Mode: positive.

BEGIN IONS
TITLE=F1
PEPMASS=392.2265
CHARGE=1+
81.0702 122 C6H9+
85.0287 113 C4H5O2+
93.0700 126 C7H9+
95.0856 271 C7H11+
97.0649 999 C6H9O+
99.0441 530 C5H7O2+
99.0804 112 C6H11O+
101.0597 382 C5H9O2+
107.0855 120 C8H11+
109.0650 315 C7H9O+
109.1012 131 C8H13+
111.0441 107 C6H7O2+
111.0806 281 C7H11O+
113.0598 597 C6H9O2+
115.0756 397 C6H11O2+
119.0858 99 C9H11+
121.1012 118 C9H13+
123.0807 374
127.0753 165 C7H11O2+
135.0804 119 C9H11O+
137.0964 153 C9H13O+
141.0911 139 C8H13O2+
148.9903 119
153.0906 114 C9H13O2+
157.0859 150 C8H13O3+
167.0004 122
169.0863 157 C9H13O3+
179.1066 100 C11H15O2+
END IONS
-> Ion formula probably C18H34NO8+. Estimated probability 0.55. Observed at 6.2 min.

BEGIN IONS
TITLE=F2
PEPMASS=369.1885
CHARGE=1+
95.0855 161 C7H11+
97.0648 234 C6H9O+
99.0440 234 C5H7O2+
101.0598 91 C5H9O2+
109.1013 147 C8H13+
111.0809 89 C7H11O+
113.0596 118 C6H9O2+
119.0853 109 C9H11+
121.0625 95 C6H10NaO+
121.1012 135 C9H13+
123.0417 683
123.0805 469
137.0573 313
179.0676 227
179.1047 146 C9H16NaO2+
181.0833 290 C8H14NaO3+
183.0625 192 C7H12NaO4+
195.1002 224 C9H16NaO3+
197.0786 110 C8H14NaO4+
209.0785 625 C9H14NaO4+
221.1148 108 C11H18NaO3+
223.0949 140 C10H16NaO4+
237.1107 427
253.1043 91 C11H18NaO5+
295.1513 321 C14H24NaO5+ loss of C3H6O2
311.1471 111 C14H24NaO6+ loss of C3H6O
324.3253 105
369.1887 999 C17H30NaO7+ (precursor)
END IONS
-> C17H30NaO7+; most likely C17H30O7 as [M+Na]+. No structure assigned. Estimated probability 0.79. Observed at 6.0 min.

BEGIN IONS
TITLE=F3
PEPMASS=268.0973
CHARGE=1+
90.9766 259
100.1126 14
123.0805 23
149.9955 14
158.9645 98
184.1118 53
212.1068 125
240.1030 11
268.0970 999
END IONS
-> Ion formula probably C16H14NO3+. Observed at 5.7 min.

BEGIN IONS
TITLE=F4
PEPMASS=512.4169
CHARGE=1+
81.0702 63 C6H9+
83.0857 61 C6H11+
85.1014 197 C6H13+
89.0599 999 C4H9O2+
95.0860 74 C7H11+
97.0651 118 C6H9O+
97.1011 80 C7H13+
99.0441 75 C5H7O2+
109.0650 40 C7H9O+
109.1012 69 C8H13+
111.0805 54 C7H11O+
113.0598 59 C6H9O2+
115.0760 39
117.0911 62 C6H13O2+
121.1014 51 C9H13+
123.0805 127
123.1167 76 C9H15+
133.0861 668 C6H13O3+
137.1336 51 C10H17+
155.1064 47 C9H15O2+
177.1129 182 C8H17O4+
177.1265 41
256.2636 89 C16H34NO+
257.2486 78 C16H33O2+
283.2626 92
327.2023 107 C14H31O8+
351.7791 43
495.3902 134 C26H55O8+ loss of NH3
END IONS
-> Tentatively Dodecylheptaglycol, CCCCCCCCCCCCOCCOCCOCCOCCOCCOCCOCCO or a related isomer (C26H54O8, [M+NH4]+). Estimated probability 0.66. Observed at 6.3 min.
Possible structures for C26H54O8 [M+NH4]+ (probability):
66% Dodecylheptaglycol, CCCCCCCCCCCCOCCOCCOCCOCCOCCOCCOCCO
34% none of these

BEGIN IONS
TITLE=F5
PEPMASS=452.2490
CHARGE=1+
79.0545 131 C6H7+
81.0699 67 C6H9+
83.0495 126 C5H7O+
85.0286 83 C4H5O2+
85.0648 338 C5H9O+
87.0443 82 C4H7O2+
93.0700 156 C7H9+
95.0492 174 C6H7O+
95.0855 169 C7H11+
96.0569 61
97.0649 955 C6H9O+
99.0442 999 C5H7O2+
99.0805 75 C6H11O+
101.0597 269 C5H9O2+
107.0855 81 C8H11+
109.0648 86 C7H9O+
111.0804 309 C7H11O+
113.0598 634 C6H9O2+
115.0754 195 C6H11O2+
121.1013 98 C9H13+
123.0798 235
131.0706 105 C6H11O3+
139.0749 93 C8H11O2+
141.0910 160 C8H13O2+
157.0865 76 C8H13O3+
311.2581 547 C19H35O3+
365.1439 62 C15H25O10+ loss of C5H13N
452.2493 173 C20H38NO10+ (precursor)
END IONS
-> C20H38NO10+; most likely C20H34O10 as [M+NH4]+. No structure assigned. Estimated probability 0.76. Observed at 5.6 min.

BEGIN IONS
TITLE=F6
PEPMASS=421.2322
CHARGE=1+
80.9479 30
81.9231 24
85.0648 28 C5H9O+
90.9767 35
95.0856 37 C7H11+
97.0648 77 C6H9O+
99.0443 129 C5H7O2+
109.1013 59 C8H13+
113.0596 52 C6H9O2+
115.0752 41 C6H11O2+
123.0415 74
123.0802 82
123.8906 25
125.0967 29 C8H13O+
137.0574 45
146.9818 267 C2H5NaO4P+
153.0529 29
193.0838 54
203.0449 41 C6H13NaO4P+
209.0776 39
221.0550 59 C6H15NaO5P+
239.1639 28
263.1983 59
305.2086 28
321.1432 274 C12H27NaO6P+
347.2576 59
361.2717 94
421.2316 999 C18H39NaO7P+ (precursor)
END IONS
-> [M+Na]+ of C18H39O7P; best candidate, uncertain: Tri(butoxyethyl)phosphate, CCCCOCCOP(=O)(OCCOCCCC)OCCOCCCC. Estimated probability 0.64. Observed at 6.0 min.
Possible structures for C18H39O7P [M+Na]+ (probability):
64% Tri(butoxyethyl)phosphate, CCCCOCCOP(=O)(OCCOCCCC)OCCOCCCC
6% tris[2-(2-methylpropoxy)ethyl] phosphate, CC(C)COCCOP(=O)(OCCOCC(C)C)OCCOCC(C)C
30% none of these

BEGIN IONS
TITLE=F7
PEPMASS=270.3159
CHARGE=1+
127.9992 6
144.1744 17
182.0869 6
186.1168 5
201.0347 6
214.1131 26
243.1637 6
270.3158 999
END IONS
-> Ion formula probably C18H40N+. Observed at 5.6 min.

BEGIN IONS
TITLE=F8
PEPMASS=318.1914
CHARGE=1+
81.0701 121 C6H9+
83.0858 108 C6H11+
93.0700 124 C7H9+
95.0494 237 C6H7O+
95.0858 479 C7H11+
97.0650 999 C6H9O+
99.0442 595 C5H7O2+
99.0805 192 C6H11O+
101.0599 835 C5H9O2+
109.0652 315 C7H9O+
109.1013 296 C8H13+
111.0443 345 C6H7O2+
111.0807 231 C7H11O+
113.0599 630 C6H9O2+
115.0757 267 C6H11O2+
121.1010 110 C9H13+
123.0804 378
125.0960 107 C8H13O+
129.0547 171 C6H9O3+
137.0966 311 C9H13O+
141.0912 189 C8H13O2+
155.1069 261 C9H15O2+
157.0860 208 C8H13O3+
165.0910 130 C10H13O2+
169.0859 315 C9H13O3+
225.1125 105 C12H17O4+ loss of C3H11NO2
277.1402 101
277.1775 331
END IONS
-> C15H28NO6+; most likely C15H24O6 as [M+NH4]+. No structure assigned. Estimated probability 0.90. Observed at 5.5 min.

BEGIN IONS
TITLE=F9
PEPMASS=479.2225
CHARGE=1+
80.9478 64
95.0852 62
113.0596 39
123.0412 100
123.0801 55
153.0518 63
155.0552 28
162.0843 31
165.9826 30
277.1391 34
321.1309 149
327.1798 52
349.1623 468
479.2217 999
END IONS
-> Fragments with one fitting formula: 113.0596 C6H9O2+, 95.0852 C7H11+. Observed at 5.4 min.

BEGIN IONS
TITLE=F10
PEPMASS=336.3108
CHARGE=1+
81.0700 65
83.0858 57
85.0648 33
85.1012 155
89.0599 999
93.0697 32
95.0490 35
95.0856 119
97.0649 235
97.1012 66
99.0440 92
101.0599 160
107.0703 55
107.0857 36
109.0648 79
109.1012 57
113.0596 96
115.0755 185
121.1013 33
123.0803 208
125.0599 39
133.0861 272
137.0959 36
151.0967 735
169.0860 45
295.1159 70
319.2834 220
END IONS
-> Losses from the precursor: NH3 to 319.2834. Fragments with one fitting formula: 151.0967 C6H15O4+, 133.0861 C6H13O3+, 115.0755 C6H11O2+, 113.0596 C6H9O2+, 109.1012 C8H13+, 109.0648 C7H9O+, 107.0703 C4H11O3+, 101.0599 C5H9O2+, 99.0440 C5H7O2+, 97.1012 C7H13+, 97.0649 C6H9O+, 95.0856 C7H11+, 89.0599 C4H9O2+, 85.1012 C6H13+, 83.0858 C6H11+, 81.0700 C6H9+. Commonly read as 133.0861 (polyethylene glycol unit), 89.0599 (polyethylene glycol unit), though other structures fit. Observed at 6.3 min.

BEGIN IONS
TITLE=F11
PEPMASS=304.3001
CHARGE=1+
81.0701 17
85.0648 19
91.0543 418 C7H7+
93.0696 19 C7H9+
95.0853 22 C7H11+
97.0648 36
99.0439 39
99.0804 18
101.0597 32
107.0855 19 C8H11+
109.0647 41
109.1014 16
111.0439 22
111.0804 36
113.0598 78
121.1013 22 C9H13+
123.0805 43
123.1167 24 C9H15+
127.0750 34
139.1118 16
167.1066 30
169.0857 30
185.1171 16
211.1339 19
212.2375 246 C14H30N+ loss of C7H8
263.1255 28
269.1388 25
304.3001 999 C21H38N+ (precursor)
END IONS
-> Tentatively Benzododecinium, CCCCCCCCCCCC[N+](C)(C)Cc1ccccc1 or a related isomer (C21H38N, [M]+). Estimated probability 0.58. Observed at 5.8 min.
Possible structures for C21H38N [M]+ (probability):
58% Benzododecinium, CCCCCCCCCCCC[N+](C)(C)Cc1ccccc1
42% none of these

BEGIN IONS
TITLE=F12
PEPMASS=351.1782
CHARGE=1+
95.0856 37 C7H11+
109.1010 39 C8H13+
113.0598 32
123.0418 149
123.0808 76
123.1172 28
137.0577 29
137.0961 36 C9H13O+
177.0886 26
179.0674 79
179.1055 26
181.0831 47 C8H14NaO3+
191.0681 36 C9H12NaO3+
193.0836 78
221.1146 29
233.1147 89 C12H18NaO3+
235.0941 282 C11H16NaO4+
237.1103 103
249.1460 27
251.1257 31
283.1162 28
291.1564 53 C15H24NaO4+ loss of C2H4O2
293.1362 829 C14H22NaO5+ loss of C3H6O
293.1685 31
333.1662 25
351.1779 999 C17H28NaO6+ (precursor)
END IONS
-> C17H28NaO6+; most likely C17H28O6 as [M+Na]+. No structure assigned. Estimated probability 0.86. Observed at 5.9 min.

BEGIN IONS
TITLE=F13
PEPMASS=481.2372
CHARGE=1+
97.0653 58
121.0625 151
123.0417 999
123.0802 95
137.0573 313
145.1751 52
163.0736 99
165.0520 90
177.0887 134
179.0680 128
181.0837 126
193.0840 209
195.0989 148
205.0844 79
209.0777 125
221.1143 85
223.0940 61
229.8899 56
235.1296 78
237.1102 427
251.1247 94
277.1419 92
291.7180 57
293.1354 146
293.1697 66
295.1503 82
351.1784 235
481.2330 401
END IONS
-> Fragments with one fitting formula: 97.0653 C6H9O+. Observed at 5.8 min.

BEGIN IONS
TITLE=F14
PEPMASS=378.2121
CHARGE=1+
79.0546 125 C6H7+
81.0701 86 C6H9+
83.0493 177 C5H7O+
85.0285 155 C4H5O2+
85.0650 429 C5H9O+
87.0443 87 C4H7O2+
93.0697 84 C7H9+
95.0492 167 C6H7O+
95.0856 248 C7H11+
97.0649 963 C6H9O+
99.0442 839 C5H7O2+
99.0804 141 C6H11O+
101.0597 392 C5H9O2+
109.0648 144 C7H9O+
109.1015 93 C8H13+
111.0803 285 C7H11O+
113.0598 432 C6H9O2+
115.0755 320 C6H11O2+
123.0802 464
131.0701 180 C6H11O3+
137.0962 135 C9H13O+
139.0754 78 C8H11O2+
141.0912 287 C8H13O2+
142.0991 183
157.0865 83 C8H13O3+
336.1193 125
337.1243 999
378.2139 212 C17H32NO8+ (precursor)
END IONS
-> Ion formula probably C17H32NO8+. A better scan would help confirm this. Estimated probability 0.77. Observed at 5.8 min.

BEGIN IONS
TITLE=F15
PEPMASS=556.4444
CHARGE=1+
81.0700 43 C6H9+
85.1013 240 C6H13+
87.0443 76 C4H7O2+
89.0598 999 C4H9O2+
95.0858 62 C7H11+
97.0648 110 C6H9O+
97.1016 51 C7H13+
99.0443 81 C5H7O2+
99.0808 43 C6H11O+
105.0007 41
109.0642 41 C7H9O+
109.1008 78 C8H13+
111.1167 49 C8H15+
113.0597 116 C6H9O2+
119.0861 44 C9H11+
119.8326 36
121.1014 43 C9H13+
123.0805 111
123.1170 72 C9H15+
133.0860 564 C6H13O3+
137.1324 63 C10H17+
149.1321 50 C11H17+
177.1128 194 C8H17O4+
371.2275 54 C16H35O9+
539.4173 72 C28H59O9+ loss of NH3
END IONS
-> Tentatively Octaethylene glycol monododecyl ether, CCCCCCCCCCCCOCCOCCOCCOCCOCCOCCOCCOCCO or a related isomer (C28H58O9, [M+NH4]+). Estimated probability 0.54. Observed at 6.3 min.
Possible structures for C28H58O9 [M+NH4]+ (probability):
54% Octaethylene glycol monododecyl ether, CCCCCCCCCCCCOCCOCCOCCOCCOCCOCCOCCOCCO
46% none of these

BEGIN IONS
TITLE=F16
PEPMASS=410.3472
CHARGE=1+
83.0493 50 C5H7O+
85.0287 50 C4H5O2+
85.0650 34
85.1012 191 C6H13+
89.0598 999
95.0855 71 C7H11+
97.0648 216 C6H9O+
97.1008 54 C7H13+
99.0442 161 C5H7O2+
107.0857 65 C8H11+
109.0647 52 C7H9O+
109.1012 45 C8H13+
113.0597 179 C6H9O2+
115.0752 56 C6H11O2+
119.0853 46 C9H11+
123.0803 92
131.0705 79 C6H11O3+
133.0859 667
177.1123 190
238.1124 61
239.1485 387 C10H23O6+
259.0782 40
376.2262 43
393.3216 336 C21H45O6+ loss of NH3
END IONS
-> Tentatively 2-[2-[2-[2-(2-undecoxyethoxy)ethoxy]ethoxy]ethoxy]ethanol, CCCCCCCCCCCOCCOCCOCCOCCOCCO or a related isomer (C21H44O6, [M+NH4]+). Estimated probability 0.62. Observed at 6.1 min.
Possible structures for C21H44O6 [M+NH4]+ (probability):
62% 2-[2-[2-[2-(2-undecoxyethoxy)ethoxy]ethoxy]ethoxy]ethanol, CCCCCCCCCCCOCCOCCOCCOCCOCCO
5% CC(C)CCCCCCCCOCCOCCOCCOCCOCCO
33% none of these

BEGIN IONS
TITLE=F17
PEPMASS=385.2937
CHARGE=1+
95.0857 32 C7H11+
97.0649 40 C6H9O+
99.0442 21 C5H7O2+
113.0597 24 C6H9O2+
115.0754 23 C6H11O2+
121.1012 22 C9H13+
123.0417 248
123.0808 36
125.0211 26
137.0576 148
137.0962 24 C9H13O+
139.0744 17
177.0893 32
179.0689 27
179.1055 18
181.0836 34
183.0637 23
193.0834 39
195.0997 26
197.0790 66
209.0796 17
223.0938 17
237.1101 195
251.1248 27
255.1196 62
279.1200 16
311.1468 81
385.2929 999 C20H42NaO5+ (precursor)
END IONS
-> Likely 3,6,9,12-Tetraoxatetracosan-1-ol, CCCCCCCCCCCCOCCOCCOCCOCCO or a close isomer (C20H42O5, [M+Na]+). Likely class: Organooxygen compounds. This ion alone may not settle the call. Estimated probability 0.73. Observed at 6.3 min.

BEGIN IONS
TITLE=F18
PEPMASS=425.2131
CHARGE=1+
95.0856 150 C7H11+
97.0650 153 C6H9O+
109.1014 259 C8H13+
111.0809 90 C7H11O+
113.0597 87 C6H9O2+
121.0626 106 C6H10NaO+
121.1010 112 C9H13+
123.0416 828
123.0811 249
135.1169 89 C10H15+
137.0576 263
137.0957 154 C9H13O+
177.0885 184 C9H14NaO2+
179.0678 391
179.1060 89 C11H15O2+
181.0836 331 C8H14NaO3+
193.0838 352
195.0994 328 C9H16NaO3+
209.0783 129 C9H14NaO4+
223.0939 107 C10H16NaO4+
235.1303 105 C12H20NaO3+
237.1098 999
253.1029 96
277.1418 124 C14H22NaO4+
295.1532 276 C16H23O5+
351.1779 187 C17H28NaO6+ loss of C3H6O2
365.1909 107
425.2146 887 C20H34NaO8+ (precursor)
END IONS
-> C20H34NaO8+; most likely C20H34O8 as [M+Na]+. No structure assigned. Estimated probability 0.89. Observed at 6.0 min.

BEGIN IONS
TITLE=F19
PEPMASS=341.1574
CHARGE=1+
97.0649 95 C6H9O+
99.0805 59 C6H11O+
101.0598 88 C5H9O2+
102.9153 66
121.0627 197 C6H10NaO+
123.0417 999
123.0801 135
137.0575 636
137.0952 75
139.0746 65 C8H11O2+
164.0805 70
169.0865 86 C9H13O3+
179.0682 147
181.0836 84 C8H14NaO3+
193.0836 212
197.0781 139 C8H14NaO4+
207.0997 69 C10H16NaO3+
209.0790 237 C9H14NaO4+
211.0947 340 C9H16NaO4+
234.1584 75
235.1291 88
237.1098 219
253.1031 70
267.1214 181 C12H20NaO5+ loss of C3H6O2
341.1573 965 C15H26NaO7+ (precursor)
END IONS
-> C15H26NaO7+; most likely C15H26O7 as [M+Na]+. No structure assigned. Estimated probability 0.79. Observed at 5.0 min.

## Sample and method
Mass spectrometer: Q Exactive
Run type: pooled QC
Data set: Coral Organelles
Tags: Coral, non-targted metabolomics
